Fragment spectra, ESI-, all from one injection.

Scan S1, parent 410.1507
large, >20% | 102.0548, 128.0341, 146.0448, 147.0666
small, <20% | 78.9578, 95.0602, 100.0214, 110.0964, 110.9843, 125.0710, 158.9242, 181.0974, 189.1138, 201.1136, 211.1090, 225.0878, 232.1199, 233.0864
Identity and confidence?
Unknown. RT 500 s. Collision energy 35.

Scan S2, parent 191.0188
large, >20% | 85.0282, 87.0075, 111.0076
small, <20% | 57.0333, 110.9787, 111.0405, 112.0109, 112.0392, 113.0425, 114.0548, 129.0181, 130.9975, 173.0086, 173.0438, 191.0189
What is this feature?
Ion formula probably C6H7O7-. This spectrum alone may not be enough to confirm it. RT 514 s. Collision energy 35.

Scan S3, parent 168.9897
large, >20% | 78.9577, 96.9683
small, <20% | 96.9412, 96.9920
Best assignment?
Likely Dihydroxyacetone phosphate, O=C(CO)COP(=O)(O)O (C3H7O6P, [M-H]-). RT 529 s. Collision energy 35.

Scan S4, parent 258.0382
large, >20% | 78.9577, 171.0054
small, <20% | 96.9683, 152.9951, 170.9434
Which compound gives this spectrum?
Ion formula probably C6H13NO8P-. This spectrum alone may not be enough to confirm it. RT 531 s. Collision energy 35.

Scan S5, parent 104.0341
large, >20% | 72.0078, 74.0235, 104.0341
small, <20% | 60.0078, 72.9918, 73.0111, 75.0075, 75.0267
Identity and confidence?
Losses from the precursor: CH2O to 74.0235, CH4O to 72.0078. RT 537 s. Collision energy 35.

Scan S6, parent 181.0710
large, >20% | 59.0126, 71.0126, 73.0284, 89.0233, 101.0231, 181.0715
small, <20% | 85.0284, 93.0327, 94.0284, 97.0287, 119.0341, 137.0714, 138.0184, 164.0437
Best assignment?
Ion formula probably C6H13O6-. This spectrum alone may not be enough to confirm it. RT 540 s. Collision energy 35.

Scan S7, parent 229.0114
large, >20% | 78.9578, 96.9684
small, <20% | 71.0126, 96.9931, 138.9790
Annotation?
Ion formula probably C5H10O8P-. Another ion of the same compound would help confirm this. RT 546 s. Collision energy 35.

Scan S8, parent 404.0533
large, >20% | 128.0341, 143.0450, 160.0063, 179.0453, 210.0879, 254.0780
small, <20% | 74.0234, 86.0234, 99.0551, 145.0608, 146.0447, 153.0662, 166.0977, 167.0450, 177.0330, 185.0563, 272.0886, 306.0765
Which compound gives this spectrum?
Losses from the precursor: H3PO4 to 306.0765. RT 561 s. Collision energy 35.

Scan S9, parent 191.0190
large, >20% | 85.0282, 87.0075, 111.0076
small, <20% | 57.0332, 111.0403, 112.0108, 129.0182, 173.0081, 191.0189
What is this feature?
Ion formula probably C6H7O7-. This spectrum alone may not be enough to confirm it. RT 578 s. Collision energy 35.

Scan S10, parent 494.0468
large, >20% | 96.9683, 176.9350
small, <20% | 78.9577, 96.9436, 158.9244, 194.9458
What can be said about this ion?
Likely inorganic or metal-containing ion. (p = 0.65). RT 581 s. Collision energy 35.

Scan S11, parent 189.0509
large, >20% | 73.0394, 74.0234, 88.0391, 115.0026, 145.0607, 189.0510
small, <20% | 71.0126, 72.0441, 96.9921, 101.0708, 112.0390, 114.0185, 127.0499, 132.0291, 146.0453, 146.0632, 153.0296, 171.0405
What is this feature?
Losses from the precursor: CO2 to 145.0607. Small ions: 171.0405 C6H7N2O4-. RT 584 s. Collision energy 35.

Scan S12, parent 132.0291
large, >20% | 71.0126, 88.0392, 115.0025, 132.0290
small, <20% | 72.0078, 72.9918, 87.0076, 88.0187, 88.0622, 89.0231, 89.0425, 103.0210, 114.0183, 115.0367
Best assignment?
Losses from the precursor: NH3 to 115.0025, CO2 to 88.0392. RT 596 s. Collision energy 35.

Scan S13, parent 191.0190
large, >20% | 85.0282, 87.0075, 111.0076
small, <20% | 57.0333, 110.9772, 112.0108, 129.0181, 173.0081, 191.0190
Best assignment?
Ion formula probably C6H7O7-. This spectrum alone may not be enough to confirm it. RT 602 s. Collision energy 35.

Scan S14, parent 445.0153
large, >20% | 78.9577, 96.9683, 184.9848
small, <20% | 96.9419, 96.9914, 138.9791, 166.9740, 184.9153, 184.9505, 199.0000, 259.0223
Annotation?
Likely inorganic or metal-containing ion. (p = 0.80). RT 611 s. Collision energy 35.

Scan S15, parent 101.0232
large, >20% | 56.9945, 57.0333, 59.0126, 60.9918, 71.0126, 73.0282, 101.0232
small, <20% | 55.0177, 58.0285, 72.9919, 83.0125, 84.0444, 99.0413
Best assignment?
Losses from the precursor: CO to 73.0282, CH2O to 71.0126, C2H2O to 59.0126, CO2 to 57.0333. RT 624 s. Collision energy 35.

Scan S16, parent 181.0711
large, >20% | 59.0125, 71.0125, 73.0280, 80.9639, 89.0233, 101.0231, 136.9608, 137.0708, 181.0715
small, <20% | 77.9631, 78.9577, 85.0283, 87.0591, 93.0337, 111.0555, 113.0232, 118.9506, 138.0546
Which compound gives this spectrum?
Ion formula probably C6H13O6-. This spectrum alone may not be enough to confirm it. RT 630 s. Collision energy 35.

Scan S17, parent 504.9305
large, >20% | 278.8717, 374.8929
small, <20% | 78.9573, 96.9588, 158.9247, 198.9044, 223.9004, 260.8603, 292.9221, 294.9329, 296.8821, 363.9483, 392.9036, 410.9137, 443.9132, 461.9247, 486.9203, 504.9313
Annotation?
Likely inorganic or metal-containing ion. (p = 0.80). RT 664 s. Collision energy 35.

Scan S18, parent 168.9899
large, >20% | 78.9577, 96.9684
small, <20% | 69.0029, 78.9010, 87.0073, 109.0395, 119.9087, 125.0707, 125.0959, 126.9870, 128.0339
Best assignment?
Ion formula C3H6O6P-; adduct and structure open. The spectrum may be mixed. RT 670 s. Collision energy 35.

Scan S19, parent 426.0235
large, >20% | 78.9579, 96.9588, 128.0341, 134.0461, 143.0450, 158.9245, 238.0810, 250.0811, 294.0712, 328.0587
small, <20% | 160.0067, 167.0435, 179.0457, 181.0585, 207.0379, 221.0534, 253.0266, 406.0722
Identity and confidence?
Ion formula probably C10H14N5O10P2-. RT 674 s. Collision energy 35.

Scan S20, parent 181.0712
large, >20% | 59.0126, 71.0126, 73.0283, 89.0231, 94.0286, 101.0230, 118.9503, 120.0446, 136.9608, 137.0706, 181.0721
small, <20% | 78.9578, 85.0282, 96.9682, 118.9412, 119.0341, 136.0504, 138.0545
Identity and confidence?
Ion formula probably C6H13O6-. This spectrum alone may not be enough to confirm it. RT 677 s. Collision energy 35.

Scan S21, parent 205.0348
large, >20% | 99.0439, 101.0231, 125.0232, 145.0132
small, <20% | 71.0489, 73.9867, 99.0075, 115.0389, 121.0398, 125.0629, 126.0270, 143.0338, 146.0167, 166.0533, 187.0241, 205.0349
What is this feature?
Ion formula probably C7H9O7-. This spectrum alone may not be enough to confirm it. RT 680 s. Collision energy 35.

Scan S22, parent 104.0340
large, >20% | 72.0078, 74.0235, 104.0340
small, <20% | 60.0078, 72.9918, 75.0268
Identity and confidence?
Losses from the precursor: CH2O to 74.0235, CH4O to 72.0078. RT 722 s. Collision energy 35.

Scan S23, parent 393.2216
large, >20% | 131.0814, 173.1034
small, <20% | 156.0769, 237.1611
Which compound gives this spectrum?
Ion formula probably C13H29N8O6-. Another ion of the same compound would help confirm this. (p = 0.80). RT 742 s. Collision energy 35.

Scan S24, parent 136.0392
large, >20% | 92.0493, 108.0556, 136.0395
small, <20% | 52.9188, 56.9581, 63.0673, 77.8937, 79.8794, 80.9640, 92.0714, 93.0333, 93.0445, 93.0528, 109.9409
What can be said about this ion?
Losses from the precursor: HNCO to 93.0333, CO2 to 92.0493. RT 745 s. Collision energy 35.

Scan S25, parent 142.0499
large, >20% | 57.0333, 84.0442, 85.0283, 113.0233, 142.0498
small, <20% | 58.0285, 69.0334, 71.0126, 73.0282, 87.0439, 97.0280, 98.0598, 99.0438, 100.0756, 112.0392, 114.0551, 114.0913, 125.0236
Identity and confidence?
Losses from the precursor: CH2O to 112.0392, HNCO to 99.0438, CO2 to 98.0598, CH3NO to 97.0280. RT 767 s. Collision energy 35.

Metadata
Species: Saccharomyces cerevisiae
Mass spectrometer: Thermo Q Exactive Orbitrap
Preparation in this study: Cells washed with ammonium acetate, extracted in 80% methanol at -80C, dried and reconstituted in 50% acetonitrile; HILIC (ZIC-pHILIC, pH 9.7) on Vanquish UHPLC with Q Exactive, polarity switching, full scan 70-1000.
Run details: medium: yeast Synthetic Complete Medium; extract: 80% methanol; genotype: histone H3 H113N mutant; material: yeast cells
Project: A pathogenic role for histone H3 copper reductase activity in a yeast model of Friedreich’s Ataxia
Repository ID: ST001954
